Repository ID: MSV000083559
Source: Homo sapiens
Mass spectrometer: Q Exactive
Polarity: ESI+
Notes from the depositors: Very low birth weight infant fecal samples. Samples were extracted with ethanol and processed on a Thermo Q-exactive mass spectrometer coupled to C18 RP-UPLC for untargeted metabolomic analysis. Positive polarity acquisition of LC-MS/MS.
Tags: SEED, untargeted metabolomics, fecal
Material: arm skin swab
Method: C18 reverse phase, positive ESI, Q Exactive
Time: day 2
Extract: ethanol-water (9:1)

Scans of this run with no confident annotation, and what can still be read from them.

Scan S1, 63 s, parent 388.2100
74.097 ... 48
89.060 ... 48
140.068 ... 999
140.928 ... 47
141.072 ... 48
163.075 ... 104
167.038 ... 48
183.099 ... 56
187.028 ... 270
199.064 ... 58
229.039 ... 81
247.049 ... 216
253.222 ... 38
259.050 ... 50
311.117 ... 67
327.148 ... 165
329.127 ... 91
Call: Ion formula probably C22H30NO5+. A better scan would help confirm this.

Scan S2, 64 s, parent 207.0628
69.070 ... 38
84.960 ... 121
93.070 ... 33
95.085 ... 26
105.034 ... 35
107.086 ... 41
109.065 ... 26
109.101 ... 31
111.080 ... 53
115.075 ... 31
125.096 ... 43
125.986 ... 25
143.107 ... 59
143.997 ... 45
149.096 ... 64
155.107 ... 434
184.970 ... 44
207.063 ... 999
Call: Ion formula C9H12NaO4+; adduct and structure open. This ion alone may not settle the call.

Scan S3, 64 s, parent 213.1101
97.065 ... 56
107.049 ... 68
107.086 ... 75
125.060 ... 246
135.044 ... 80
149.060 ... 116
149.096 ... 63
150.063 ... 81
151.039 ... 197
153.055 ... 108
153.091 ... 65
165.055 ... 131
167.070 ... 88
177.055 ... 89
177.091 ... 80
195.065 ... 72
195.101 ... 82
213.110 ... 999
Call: Ion formula probably C9H18NaO4+. This spectrum alone may not be enough to confirm it.

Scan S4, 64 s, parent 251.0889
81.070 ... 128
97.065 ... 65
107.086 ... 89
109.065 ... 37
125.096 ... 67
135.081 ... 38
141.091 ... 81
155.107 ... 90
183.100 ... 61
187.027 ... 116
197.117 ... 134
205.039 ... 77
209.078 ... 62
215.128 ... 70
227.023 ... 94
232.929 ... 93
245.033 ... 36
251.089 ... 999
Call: C11H16NaO5+; most likely C11H16O5 as [M+Na]+. No structure assigned. A better scan would help confirm this. Confidence 0.73.
Fragment ions: 81.070: C6H9+ | 97.065: C6H9O+ | 107.086: C8H11+ | 109.065: C7H9O+ | 141.091: C8H13O2+ | 155.107: C9H15O2+ | 209.078: C9H14NaO4+ | 251.089: precursor

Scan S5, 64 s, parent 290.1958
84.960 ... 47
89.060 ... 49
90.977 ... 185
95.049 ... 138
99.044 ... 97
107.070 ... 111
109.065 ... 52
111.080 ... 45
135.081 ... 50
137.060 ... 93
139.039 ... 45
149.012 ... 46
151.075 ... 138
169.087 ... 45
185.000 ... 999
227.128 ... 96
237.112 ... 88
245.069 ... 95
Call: Ion formula C14H28NO5+; adduct and structure open. A better scan would help confirm this. Much of the strong signal is not assigned to this ion.

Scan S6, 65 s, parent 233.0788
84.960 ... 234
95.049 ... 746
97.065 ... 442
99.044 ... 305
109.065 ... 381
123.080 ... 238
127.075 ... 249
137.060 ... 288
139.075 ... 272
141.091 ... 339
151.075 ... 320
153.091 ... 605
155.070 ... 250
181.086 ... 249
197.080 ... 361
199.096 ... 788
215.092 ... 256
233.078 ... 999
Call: Ion formula probably C11H14NaO4+. A better scan would help confirm this. Confidence 0.85.
Fragment ions: 95.049: C6H7O+ | 97.065: C6H9O+ | 99.044: C5H7O2+ | 109.065: C7H9O+ | 127.075: C7H11O2+ | 137.060: C8H9O2+ | 139.075: C8H11O2+ | 141.091: C8H13O2+ | 151.075: C9H11O2+ | 153.091: C9H13O2+ | 155.070: C8H11O3+ | 181.086: C10H13O3+ | 197.080: C10H13O4+ | 233.078: precursor

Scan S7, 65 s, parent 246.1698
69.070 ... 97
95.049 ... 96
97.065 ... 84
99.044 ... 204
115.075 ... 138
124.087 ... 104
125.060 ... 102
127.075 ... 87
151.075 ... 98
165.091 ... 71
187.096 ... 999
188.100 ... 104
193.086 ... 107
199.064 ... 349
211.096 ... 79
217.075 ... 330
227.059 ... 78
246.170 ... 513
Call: C12H24NO4+; most likely C12H24NO4 as [M]+. No structure assigned. Confidence 0.78.
Fragment ions: 69.070: C5H9+ | 95.049: C6H7O+ | 97.065: C6H9O+ | 99.044: C5H7O2+ | 115.075: C6H11O2+ | 125.060: C7H9O2+ | 127.075: C7H11O2+ | 151.075: C9H11O2+ | 165.091: C10H13O2+ | 187.096: C9H15O4+ | 246.170: precursor
Structure candidates for C12H24NO4 [M]+, most likely first: 2-(6-carboxyhexanoyloxy)ethyl-trimethylazanium, C[N+](C)(C)CCOC(=O)CCCCCC(=O)O (in silico): 0.12 | none of these: 0.88

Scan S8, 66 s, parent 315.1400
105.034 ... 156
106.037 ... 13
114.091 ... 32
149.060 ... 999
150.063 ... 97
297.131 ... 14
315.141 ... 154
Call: Ranked ion formulas (unconfirmed): C10H23N2O9+ (score 0.11, explains 100%).

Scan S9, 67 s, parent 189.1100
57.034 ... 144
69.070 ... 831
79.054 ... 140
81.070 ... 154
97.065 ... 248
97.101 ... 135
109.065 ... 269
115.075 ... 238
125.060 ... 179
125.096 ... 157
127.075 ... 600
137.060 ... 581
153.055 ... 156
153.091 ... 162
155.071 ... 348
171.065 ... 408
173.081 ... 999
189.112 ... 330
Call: Unknown.

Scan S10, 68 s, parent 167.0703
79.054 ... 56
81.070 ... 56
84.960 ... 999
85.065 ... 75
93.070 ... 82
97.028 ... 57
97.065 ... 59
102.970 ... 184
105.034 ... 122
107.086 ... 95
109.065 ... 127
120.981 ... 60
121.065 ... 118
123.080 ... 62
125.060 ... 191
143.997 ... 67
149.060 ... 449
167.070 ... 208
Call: C9H11O3+; most likely C9H10O3 as [M+H]+. No structure assigned.

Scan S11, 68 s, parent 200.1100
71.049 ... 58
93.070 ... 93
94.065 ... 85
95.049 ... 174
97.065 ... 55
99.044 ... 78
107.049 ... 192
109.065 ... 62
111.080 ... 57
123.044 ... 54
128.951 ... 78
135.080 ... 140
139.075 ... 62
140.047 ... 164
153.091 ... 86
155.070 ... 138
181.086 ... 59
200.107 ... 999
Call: By mass alone: 94.065 C6H8N+, 93.070 C7H9+, 71.049 C4H7O+.

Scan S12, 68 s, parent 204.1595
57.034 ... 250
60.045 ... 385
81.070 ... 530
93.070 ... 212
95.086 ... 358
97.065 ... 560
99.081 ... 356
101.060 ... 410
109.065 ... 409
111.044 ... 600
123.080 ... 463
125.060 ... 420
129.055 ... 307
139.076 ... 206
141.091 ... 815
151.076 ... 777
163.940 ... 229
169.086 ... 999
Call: Ion formula probably C10H22NO3+. Confidence 0.59.
Fragment ions: 57.034: C3H5O+ | 81.070: C6H9+ | 93.070: C7H9+ | 95.086: C7H11+ | 97.065: C6H9O+ | 99.081: C6H11O+ | 101.060: C5H9O2+ | 109.065: C7H9O+ | 111.044: C6H7O2+ | 141.091: C8H13O2+

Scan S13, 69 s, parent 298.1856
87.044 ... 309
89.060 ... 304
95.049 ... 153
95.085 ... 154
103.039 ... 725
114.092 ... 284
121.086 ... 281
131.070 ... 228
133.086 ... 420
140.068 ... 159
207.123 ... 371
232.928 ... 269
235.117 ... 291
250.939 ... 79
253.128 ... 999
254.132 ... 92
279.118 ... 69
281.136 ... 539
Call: Ion formula C12H28NO7+; adduct and structure open. A better scan would help confirm this. Confidence 0.92.
Fragment ions: 87.044: C4H7O2+ | 89.060: C4H9O2+ | 95.049: C6H7O+ | 95.085: C7H11+ | 103.039: C4H7O3+ | 131.070: C6H11O3+ | 133.086: C6H13O3+ | 207.123: C9H19O5+ | 235.117: C10H19O6+ | 253.128: C10H21O7+

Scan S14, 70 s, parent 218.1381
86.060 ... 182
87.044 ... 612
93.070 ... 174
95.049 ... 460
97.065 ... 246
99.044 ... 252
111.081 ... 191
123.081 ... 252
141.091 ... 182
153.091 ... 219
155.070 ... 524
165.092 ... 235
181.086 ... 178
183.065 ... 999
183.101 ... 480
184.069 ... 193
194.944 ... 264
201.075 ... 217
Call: C10H20NO4+; most likely C10H16O4 as [M+NH4]+. No structure assigned. Confidence 0.97.
Fragment ions: 87.044: C4H7O2+ | 93.070: C7H9+ | 95.049: C6H7O+ | 97.065: C6H9O+ | 99.044: C5H7O2+ | 111.081: C7H11O+ | 141.091: C8H13O2+ | 153.091: C9H13O2+ | 155.070: C8H11O3+ | 165.092: C10H13O2+ | 183.101: C10H15O3+

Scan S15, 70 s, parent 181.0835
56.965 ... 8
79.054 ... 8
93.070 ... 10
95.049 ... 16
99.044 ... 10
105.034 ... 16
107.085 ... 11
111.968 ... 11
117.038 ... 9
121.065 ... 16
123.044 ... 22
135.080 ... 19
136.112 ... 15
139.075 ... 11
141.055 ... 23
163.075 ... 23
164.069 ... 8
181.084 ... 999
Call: Ion formula probably C8H14NaO3+.

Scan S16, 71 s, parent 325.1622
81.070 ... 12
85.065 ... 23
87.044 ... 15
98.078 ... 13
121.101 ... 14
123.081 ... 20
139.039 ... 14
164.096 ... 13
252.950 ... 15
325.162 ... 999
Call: Ion formula probably C15H26NaO6+. Confidence 0.52.
Fragment ions: 81.070: C6H9+ | 85.065: C5H9O+ | 87.044: C4H7O2+ | 139.039: C7H7O3+ | 325.162: precursor
Structure candidates for C15H26O6 [M+Na]+, most likely first: 2,2-bis(propanoyloxymethyl)butyl propanoate, CCC(=O)OCC(CC)(COC(=O)CC)COC(=O)CC: 0.11 | none of these: 0.89

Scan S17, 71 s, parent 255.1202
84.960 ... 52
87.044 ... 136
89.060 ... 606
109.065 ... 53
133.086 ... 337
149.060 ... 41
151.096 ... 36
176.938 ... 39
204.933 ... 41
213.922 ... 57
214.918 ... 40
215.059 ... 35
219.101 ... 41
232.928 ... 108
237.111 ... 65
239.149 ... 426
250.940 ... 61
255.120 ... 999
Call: C11H20NaO5+; most likely C11H20O5 as [M+Na]+. No structure assigned. A better scan would help confirm this. Confidence 0.75.
Fragment ions: 87.044: C4H7O2+ | 89.060: C4H9O2+ | 109.065: C7H9O+ | 133.086: C6H13O3+ | 149.060: C9H9O2+ | 151.096: C6H15O4+ | 237.111: C11H18NaO4+ | 255.120: precursor

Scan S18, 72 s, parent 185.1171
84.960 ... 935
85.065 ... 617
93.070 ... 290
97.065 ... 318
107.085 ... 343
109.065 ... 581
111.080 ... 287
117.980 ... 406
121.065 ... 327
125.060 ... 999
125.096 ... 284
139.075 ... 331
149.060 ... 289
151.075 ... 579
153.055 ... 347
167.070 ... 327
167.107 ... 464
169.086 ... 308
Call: C10H17O3+; most likely C10H16O3 as [M+H]+. No structure assigned. Confidence 0.83.
Fragment ions: 85.065: C5H9O+ | 93.070: C7H9+ | 97.065: C6H9O+ | 107.085: C8H11+ | 109.065: C7H9O+ | 111.080: C7H11O+ | 121.065: C8H9O+ | 125.060: C7H9O2+ | 139.075: C8H11O2+ | 151.075: C9H11O2+ | 167.107: C10H15O2+ | 169.086: C9H13O3+

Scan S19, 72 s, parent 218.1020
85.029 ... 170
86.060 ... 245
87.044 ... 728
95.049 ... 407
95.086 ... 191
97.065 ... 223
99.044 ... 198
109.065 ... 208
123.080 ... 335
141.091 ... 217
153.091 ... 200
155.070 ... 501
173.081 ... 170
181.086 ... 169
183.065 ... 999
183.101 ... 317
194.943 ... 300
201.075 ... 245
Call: Ion formula probably C9H16NO5+. Confidence 0.79.
Fragment ions: 85.029: C4H5O2+ | 87.044: C4H7O2+ | 95.049: C6H7O+ | 95.086: C7H11+ | 97.065: C6H9O+ | 99.044: C5H7O2+ | 109.065: C7H9O+ | 141.091: C8H13O2+ | 155.070: C8H11O3+ | 173.081: C8H13O4+ | 183.065: C9H11O4+ | 201.075: C9H13O5+

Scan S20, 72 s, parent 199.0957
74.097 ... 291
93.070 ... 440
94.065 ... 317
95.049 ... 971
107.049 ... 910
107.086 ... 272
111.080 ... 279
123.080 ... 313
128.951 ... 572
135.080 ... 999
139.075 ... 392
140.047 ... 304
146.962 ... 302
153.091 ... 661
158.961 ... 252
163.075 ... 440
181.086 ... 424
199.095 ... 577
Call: Neutral losses: H2O to 181.086, 2 H2O to 163.075, CH2O2 to 153.091, C2H4O2 to 139.075. By mass alone: 107.086 C8H11+, 94.065 C6H8N+, 93.070 C7H9+.

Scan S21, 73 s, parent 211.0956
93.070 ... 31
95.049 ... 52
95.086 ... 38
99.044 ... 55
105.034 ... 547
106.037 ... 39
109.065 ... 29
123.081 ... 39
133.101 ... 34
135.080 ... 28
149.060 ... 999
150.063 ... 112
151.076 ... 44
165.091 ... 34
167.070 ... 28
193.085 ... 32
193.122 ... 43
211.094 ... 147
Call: [M+H]+ of C11H14O4; a weak lead is 2-(2-Hydroxyethoxy)ethyl benzoate, O=C(OCCOCCO)c1ccccc1 or something close to it. Class: Benzene and substituted derivatives. Confidence 0.52.
Fragment ions: 95.049: C6H7O+ | 99.044: C5H7O2+ | 105.034: C7H5O+ | 149.060: C9H9O2+ | 151.076: C9H11O2+ | 211.094: precursor
Structure candidates for C11H14O4 [M+H]+, most likely first: 2-(2-Hydroxyethoxy)ethyl benzoate, O=C(OCCOCCO)c1ccccc1: 0.21 | none of these: 0.79

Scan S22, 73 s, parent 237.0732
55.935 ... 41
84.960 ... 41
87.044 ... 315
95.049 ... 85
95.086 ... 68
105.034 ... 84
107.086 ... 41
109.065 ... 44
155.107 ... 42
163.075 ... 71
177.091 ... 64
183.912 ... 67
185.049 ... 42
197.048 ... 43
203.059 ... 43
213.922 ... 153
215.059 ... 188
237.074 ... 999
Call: C10H14NaO5+; most likely C10H14O5 as [M+Na]+. No structure assigned. Confidence 0.75.
Fragment ions: 87.044: C4H7O2+ | 95.049: C6H7O+ | 95.086: C7H11+ | 105.034: C7H5O+ | 107.086: C8H11+ | 109.065: C7H9O+ | 163.075: C10H11O2+ | 237.074: precursor

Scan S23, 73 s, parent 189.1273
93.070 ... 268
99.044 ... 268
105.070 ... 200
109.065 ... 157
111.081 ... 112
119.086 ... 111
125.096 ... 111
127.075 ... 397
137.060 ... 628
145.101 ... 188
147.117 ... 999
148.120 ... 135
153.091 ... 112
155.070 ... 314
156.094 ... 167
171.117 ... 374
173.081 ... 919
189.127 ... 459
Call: Ion formula probably C13H17O+. Confidence 0.78.
Fragment ions: 93.070: C7H9+ | 105.070: C8H9+ | 109.065: C7H9O+ | 111.081: C7H11O+ | 119.086: C9H11+ | 145.101: C11H13+ | 147.117: C11H15+ | 156.094: C12H12+• | 171.117: C13H15+ | 189.127: precursor

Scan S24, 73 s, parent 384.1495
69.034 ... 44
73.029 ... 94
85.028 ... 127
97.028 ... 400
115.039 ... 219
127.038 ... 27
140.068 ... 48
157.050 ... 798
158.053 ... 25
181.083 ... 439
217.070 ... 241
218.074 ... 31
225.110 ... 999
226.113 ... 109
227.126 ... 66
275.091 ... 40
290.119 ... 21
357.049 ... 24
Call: C14H26NO11+; most likely C14H22O11 as [M+NH4]+. No structure assigned. A better scan would help confirm this. Confidence 0.83.
Fragment ions: 69.034: C4H5O+ | 73.029: C3H5O2+ | 85.028: C4H5O2+ | 97.028: C5H5O2+ | 115.039: C5H7O3+ | 157.050: C7H9O4+ | 217.070: C9H13O6+

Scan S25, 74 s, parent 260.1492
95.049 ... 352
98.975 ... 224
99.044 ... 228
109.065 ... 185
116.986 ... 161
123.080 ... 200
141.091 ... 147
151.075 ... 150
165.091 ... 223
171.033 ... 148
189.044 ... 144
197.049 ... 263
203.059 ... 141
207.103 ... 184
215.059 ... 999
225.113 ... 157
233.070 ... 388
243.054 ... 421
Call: Ion formula probably C12H22NO5+. A better scan would help confirm this. Much of the strong signal is not assigned to this ion.
